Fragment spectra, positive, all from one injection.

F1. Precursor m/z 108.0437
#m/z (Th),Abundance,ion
50.0140,100,
51.0243,28,C4H3+ (C2H3NO lost)
52.0179,20,
52.0673,6,
53.0223,15,
53.0349,14,
53.9952,27,
54.0317,17,
62.0134,28,
63.0223,19,C5H3+ (CH3NO lost)
65.0358,26,
66.0320,16,C4H4N+ (C2H2O lost)
75.0104,16,
78.0334,14,C5H4N+ (CH2O lost)
80.0469,13,
Assignment: C6H6NO+; most likely C6H5NO as [M+H]+. No structure assigned. It comes off at 0.4 min.

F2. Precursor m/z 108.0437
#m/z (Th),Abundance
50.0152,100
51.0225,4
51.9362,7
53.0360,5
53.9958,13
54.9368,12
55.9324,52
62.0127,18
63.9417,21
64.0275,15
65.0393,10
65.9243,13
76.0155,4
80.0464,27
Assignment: Composition C6H6NO+; not identified further. A better scan would help confirm this. It comes off at 0.4 min.

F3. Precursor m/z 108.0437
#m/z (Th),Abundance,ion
50.0145,100,
51.0216,26,C4H3+ (C2H3NO lost)
53.0382,41,C4H5+ (C2HNO lost)
53.8919,5,
53.9973,62,C2NO+ (C4H6 lost)
54.0316,5,
55.9316,24,
63.0205,22,
63.9279,17,
65.0249,3,
65.9385,9,
66.0105,27,
67.0446,9,
74.0116,6,
75.0074,33,
76.9980,6,
78.0361,5,
80.0498,64,C5H6N+ (CO lost)
Assignment: C6H6NO+; most likely C6H5NO as [M+H]+. No structure assigned. It comes off at 0.4 min.

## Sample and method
Organism or sample type: Antarctic bacteria
MS platform: Agilent QTOF
Treatment: lipopolysaccharide (LPS)
Medium: YES
Title: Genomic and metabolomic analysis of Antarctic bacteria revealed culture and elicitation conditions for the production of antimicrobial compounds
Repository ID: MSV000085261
